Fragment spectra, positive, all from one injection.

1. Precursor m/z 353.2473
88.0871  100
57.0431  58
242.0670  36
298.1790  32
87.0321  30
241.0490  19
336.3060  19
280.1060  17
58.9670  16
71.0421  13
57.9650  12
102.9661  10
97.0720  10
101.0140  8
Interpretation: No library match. No formula scored well. Eluted at 19.7 min.

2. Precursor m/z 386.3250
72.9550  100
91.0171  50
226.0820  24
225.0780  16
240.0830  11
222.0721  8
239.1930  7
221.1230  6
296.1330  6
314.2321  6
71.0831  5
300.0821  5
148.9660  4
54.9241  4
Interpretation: Best ion formula, uncertain: C22H44NO4+. A better scan would help confirm this. Some main peaks are unassigned, so the spectrum may be mixed. Eluted at 19.6 min.

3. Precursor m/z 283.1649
142.0361  100 [C5H6N2O3+•]
88.0350  36
54.9641  11
Interpretation: Best ion formula, uncertain: C14H23N2O4+. A better scan would help confirm this. Eluted at 19.7 min.
Chance of each structure for C7H11NO2 [2M+H]+: 1-morpholin-4-ylprop-2-en-1-one, C=CC(=O)N1CCOCC1, p=24%; something else, p=76%

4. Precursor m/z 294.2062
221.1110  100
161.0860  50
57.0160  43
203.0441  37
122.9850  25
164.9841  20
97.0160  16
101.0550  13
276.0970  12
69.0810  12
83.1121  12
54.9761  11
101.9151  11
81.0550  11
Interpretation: Best ion formula, uncertain: C17H28NO3+. Some main peaks are unassigned, so the spectrum may be mixed. Eluted at 19.7 min.

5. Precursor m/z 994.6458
489.2940  100
433.2530  72 [C32H33O+]
377.0951  69
732.3790  17 [C39H60NO8P2+]
716.7040  17 [C51H90N+]
864.6050  17 [C56H83NO4P+]
716.0110  17
446.3360  14
936.7930  13
565.5700  13 [C41H73+]
341.1960  13
301.1650  12
351.1521  11
320.9340  11
Interpretation: Best ion formula, uncertain: C58H94NO8P2+. This ion alone may not settle the call. Eluted at 19.7 min.

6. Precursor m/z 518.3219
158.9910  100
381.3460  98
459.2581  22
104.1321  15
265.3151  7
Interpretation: Best ion formula, uncertain: C24H50NNaO7P+. This ion alone may not settle the call. Eluted at 19.8 min.

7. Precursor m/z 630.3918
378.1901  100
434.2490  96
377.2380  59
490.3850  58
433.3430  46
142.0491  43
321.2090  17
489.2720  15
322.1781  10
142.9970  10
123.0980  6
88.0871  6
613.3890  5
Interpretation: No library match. No formula scored well. Eluted at 19.7 min.

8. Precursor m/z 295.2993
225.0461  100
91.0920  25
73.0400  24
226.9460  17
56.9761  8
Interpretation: Best ion formula, uncertain: C20H39O+. This ion alone may not settle the call. Some main peaks are unassigned, so the spectrum may be mixed. Eluted at 19.8 min.

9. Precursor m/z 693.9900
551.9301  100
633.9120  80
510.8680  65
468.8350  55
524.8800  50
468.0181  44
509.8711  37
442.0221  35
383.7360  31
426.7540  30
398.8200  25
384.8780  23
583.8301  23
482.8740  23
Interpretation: Likely inorganic or metal-containing ion. Eluted at 19.8 min.

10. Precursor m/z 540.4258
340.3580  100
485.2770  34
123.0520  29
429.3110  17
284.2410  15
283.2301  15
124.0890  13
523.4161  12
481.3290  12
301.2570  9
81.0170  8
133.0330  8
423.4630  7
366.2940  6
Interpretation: Best ion formula, uncertain: C31H58NO6+. Eluted at 19.8 min.

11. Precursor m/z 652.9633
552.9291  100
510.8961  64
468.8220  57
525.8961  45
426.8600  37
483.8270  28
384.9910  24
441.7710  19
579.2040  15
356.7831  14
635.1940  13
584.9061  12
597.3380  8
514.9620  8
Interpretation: Likely inorganic or metal-containing ion. Eluted at 19.6 min.

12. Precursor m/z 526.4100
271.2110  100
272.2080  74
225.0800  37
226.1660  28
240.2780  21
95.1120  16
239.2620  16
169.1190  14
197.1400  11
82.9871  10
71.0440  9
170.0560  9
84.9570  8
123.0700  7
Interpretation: The ion is C30H56NO6+. A better scan would help confirm this. Some main peaks are unassigned, so the spectrum may be mixed. Eluted at 19.8 min.

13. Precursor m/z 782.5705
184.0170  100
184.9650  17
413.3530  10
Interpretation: Best ion formula, uncertain: C44H81NO8P+. Eluted at 19.8 min.

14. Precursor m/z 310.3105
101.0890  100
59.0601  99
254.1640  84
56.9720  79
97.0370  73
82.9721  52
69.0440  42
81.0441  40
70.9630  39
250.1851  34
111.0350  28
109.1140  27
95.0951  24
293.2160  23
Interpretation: Best ion formula, uncertain: C20H40NO+. Some main peaks are unassigned, so the spectrum may be mixed. Eluted at 19.8 min.

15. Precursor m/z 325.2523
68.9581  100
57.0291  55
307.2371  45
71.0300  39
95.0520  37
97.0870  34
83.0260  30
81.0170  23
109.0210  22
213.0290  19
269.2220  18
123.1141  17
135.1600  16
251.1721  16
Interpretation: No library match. No formula scored well. Eluted at 19.6 min.

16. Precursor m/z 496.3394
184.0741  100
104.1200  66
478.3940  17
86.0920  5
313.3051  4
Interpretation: Best ion formula, uncertain: C24H51NO7P+. Eluted at 19.7 min.

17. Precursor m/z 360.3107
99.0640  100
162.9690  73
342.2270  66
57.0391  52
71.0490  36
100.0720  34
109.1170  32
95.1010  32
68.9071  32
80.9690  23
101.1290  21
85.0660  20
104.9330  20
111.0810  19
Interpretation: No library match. No formula scored well. Eluted at 19.7 min.

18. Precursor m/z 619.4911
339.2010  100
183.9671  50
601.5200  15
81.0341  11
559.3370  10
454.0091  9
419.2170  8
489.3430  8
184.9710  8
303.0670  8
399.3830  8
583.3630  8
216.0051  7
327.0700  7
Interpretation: Best ion formula, uncertain: C36H68NaO6+. Eluted at 19.7 min.

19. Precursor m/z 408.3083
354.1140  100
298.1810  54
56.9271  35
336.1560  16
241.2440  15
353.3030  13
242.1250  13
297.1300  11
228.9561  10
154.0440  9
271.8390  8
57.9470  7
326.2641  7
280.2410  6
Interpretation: Best ion formula, uncertain: C22H43NNaO4+. This ion alone may not settle the call. Some main peaks are unassigned, so the spectrum may be mixed. Eluted at 19.7 min.

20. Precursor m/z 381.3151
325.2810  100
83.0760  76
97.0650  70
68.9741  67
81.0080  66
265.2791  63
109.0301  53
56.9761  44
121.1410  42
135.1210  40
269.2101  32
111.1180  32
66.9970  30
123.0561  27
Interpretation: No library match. No formula scored well. Eluted at 19.7 min.

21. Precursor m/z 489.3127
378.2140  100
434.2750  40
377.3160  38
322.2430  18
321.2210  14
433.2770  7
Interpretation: The ion is C29H46O4P+. A better scan would help confirm this. Some main peaks are unassigned, so the spectrum may be mixed. Eluted at 19.7 min.

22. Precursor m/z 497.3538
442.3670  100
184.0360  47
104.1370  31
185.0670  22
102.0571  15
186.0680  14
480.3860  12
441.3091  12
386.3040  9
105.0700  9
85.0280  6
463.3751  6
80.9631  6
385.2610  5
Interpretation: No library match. No formula scored well. Eluted at 19.7 min.

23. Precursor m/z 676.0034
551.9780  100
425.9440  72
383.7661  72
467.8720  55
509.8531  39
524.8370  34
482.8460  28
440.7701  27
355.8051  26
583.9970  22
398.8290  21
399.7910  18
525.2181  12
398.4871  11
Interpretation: Likely inorganic or metal-containing ion. Eluted at 19.7 min.

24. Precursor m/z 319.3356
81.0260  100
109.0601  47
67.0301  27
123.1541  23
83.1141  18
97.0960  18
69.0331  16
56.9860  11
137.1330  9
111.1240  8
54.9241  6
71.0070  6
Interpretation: The ion is C23H43+. A better scan would help confirm this. Some main peaks are unassigned, so the spectrum may be mixed. Eluted at 19.6 min.

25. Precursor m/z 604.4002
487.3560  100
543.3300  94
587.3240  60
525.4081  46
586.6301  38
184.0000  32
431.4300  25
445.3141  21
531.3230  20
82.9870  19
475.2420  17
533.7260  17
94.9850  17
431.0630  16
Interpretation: Best ion formula, uncertain: C38H54NO5+. Eluted at 19.8 min.

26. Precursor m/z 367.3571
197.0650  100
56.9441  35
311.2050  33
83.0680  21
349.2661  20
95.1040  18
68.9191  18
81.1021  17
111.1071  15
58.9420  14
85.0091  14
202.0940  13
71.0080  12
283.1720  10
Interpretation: Best ion formula, uncertain: C24H47O2+. Eluted at 19.8 min.

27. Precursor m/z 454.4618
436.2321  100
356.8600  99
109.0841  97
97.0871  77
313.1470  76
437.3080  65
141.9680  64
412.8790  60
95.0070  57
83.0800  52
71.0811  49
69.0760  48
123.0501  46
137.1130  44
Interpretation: Best ion formula, uncertain: C29H60NO2+. Eluted at 19.7 min.

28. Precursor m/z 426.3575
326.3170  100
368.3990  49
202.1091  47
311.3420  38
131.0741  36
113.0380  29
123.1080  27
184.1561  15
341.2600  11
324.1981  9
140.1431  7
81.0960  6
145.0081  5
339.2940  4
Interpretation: Best ion formula, uncertain: C25H48NO4+. Eluted at 19.7 min.

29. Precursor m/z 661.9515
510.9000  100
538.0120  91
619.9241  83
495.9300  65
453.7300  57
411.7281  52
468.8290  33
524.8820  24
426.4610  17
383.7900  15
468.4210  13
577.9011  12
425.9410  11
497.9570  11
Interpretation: Likely inorganic or metal-containing ion. Eluted at 19.6 min.

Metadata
Sample origin: Homo sapiens
Instrument: Orbitrap Eclipse
Run details: method: MS/MS in quadrupole linear ion trap; material: plasma (NIST SRM 1950 reference material)
Data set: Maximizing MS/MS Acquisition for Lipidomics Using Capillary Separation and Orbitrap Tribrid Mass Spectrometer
